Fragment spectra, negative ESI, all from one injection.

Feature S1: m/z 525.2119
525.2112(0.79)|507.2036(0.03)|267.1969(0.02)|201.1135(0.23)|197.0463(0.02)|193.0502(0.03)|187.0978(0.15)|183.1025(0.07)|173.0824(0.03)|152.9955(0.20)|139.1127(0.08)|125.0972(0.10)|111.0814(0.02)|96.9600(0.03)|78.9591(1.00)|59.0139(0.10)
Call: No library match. No confident formula. Fragments with one fitting formula: 139.1127 C9H15O-, 125.0972 C8H13O-, 59.0139 C2H3O2-. CE 27.5.

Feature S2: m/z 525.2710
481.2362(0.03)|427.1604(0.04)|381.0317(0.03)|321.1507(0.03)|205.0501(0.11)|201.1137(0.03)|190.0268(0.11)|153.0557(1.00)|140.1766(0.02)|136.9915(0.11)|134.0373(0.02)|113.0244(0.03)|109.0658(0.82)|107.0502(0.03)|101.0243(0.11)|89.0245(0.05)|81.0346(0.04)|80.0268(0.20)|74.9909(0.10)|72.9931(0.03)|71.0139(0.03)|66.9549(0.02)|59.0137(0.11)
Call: Tentative composition C27H41O10-. CE 27.5.
Fragment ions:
- 59.0137 = C2H3O2-
- 80.0268 = C5H4O-•
- 89.0245 = C3H5O3-
- 101.0243 = C4H5O3-
- 109.0658 = C7H9O-
- 153.0557 = C8H9O3-
- 190.0268 = C10H6O4-•
- 205.0501 = C11H9O4-

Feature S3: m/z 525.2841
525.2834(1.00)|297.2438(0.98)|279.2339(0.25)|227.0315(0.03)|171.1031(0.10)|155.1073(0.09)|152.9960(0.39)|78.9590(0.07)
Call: Tentative composition C24H46O10P-. CE 27.5.
Fragment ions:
- 78.9590 = O3P-
- 152.9960 = C3H6O5P-
- 155.1073 = C9H15O2-
- 171.1031 = C9H15O3-
- 279.2339 = C18H31O2-
- 297.2438 = C18H33O3-
- 525.2834 = C24H46O10P- (precursor)

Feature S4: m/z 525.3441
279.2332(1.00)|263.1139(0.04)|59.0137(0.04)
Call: Tentative composition C29H49O8-. CE 27.5.
Fragment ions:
- 263.1139 = C11H19O7-
- 279.2332 = C18H31O2-

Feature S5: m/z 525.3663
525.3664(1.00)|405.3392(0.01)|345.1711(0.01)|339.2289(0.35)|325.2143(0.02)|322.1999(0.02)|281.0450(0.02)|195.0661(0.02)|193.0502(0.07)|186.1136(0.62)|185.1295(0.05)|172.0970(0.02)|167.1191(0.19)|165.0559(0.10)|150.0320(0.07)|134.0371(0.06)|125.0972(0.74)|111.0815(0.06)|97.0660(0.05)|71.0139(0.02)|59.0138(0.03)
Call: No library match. Formula candidates: C27H49N4O6- 0.12. Fragments with one fitting formula: 167.1191 C9H15N2O-, 125.0972 C8H13O-, 111.0815 C7H11O-, 97.0660 C6H9O-. CE 27.5.

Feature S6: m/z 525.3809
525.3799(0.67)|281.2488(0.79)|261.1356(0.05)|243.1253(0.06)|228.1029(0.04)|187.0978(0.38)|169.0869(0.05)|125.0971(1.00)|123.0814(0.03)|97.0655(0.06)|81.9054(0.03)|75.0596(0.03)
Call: Tentative composition C30H53O7-. CE 27.5.
Fragment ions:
- 97.0655 = C6H9O-
- 125.0971 = C8H13O-
- 169.0869 = C9H13O3-
- 187.0978 = C9H15O4-
- 261.1356 = C12H21O6-
- 281.2488 = C18H33O2-
- 525.3799 = C30H53O7- (precursor)

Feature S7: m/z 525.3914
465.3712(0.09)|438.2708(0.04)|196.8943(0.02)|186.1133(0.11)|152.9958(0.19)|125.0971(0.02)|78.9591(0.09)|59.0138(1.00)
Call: Tentative composition C29H53N2O6-. CE 27.5.
Fragment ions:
- 59.0138 = C2H3O2-
- 186.1133 = C9H16NO3-
- 465.3712 = C27H49N2O4- (C2H4O2 lost)

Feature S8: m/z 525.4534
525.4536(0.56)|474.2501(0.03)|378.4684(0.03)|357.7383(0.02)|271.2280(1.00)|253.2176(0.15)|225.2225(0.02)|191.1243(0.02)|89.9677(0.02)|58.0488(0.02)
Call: Ion C32H61O5-, likely [M-H]- of C32H62O5; structure open. CE 27.5.
Fragment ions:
- 253.2176 = C16H29O2-
- 271.2280 = C16H31O3-
- 525.4536 = C32H61O5- (precursor)
Chance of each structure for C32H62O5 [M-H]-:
- 2-(16-hydroxyhexadecanoyloxy)hexadecanoic acid, CCCCCCCCCCCCCCC(OC(=O)CCCCCCCCCCCCCCCO)C(=O)O: 0.20
- 16-(16-hydroxyhexadecanoyloxy)hexadecanoic acid, O=C(O)CCCCCCCCCCCCCCCOC(=O)CCCCCCCCCCCCCCCO: 0.04
- other: 0.76

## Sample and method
Source given for the study: Coptis chinensis
Acquired on: Q Exactive
Project: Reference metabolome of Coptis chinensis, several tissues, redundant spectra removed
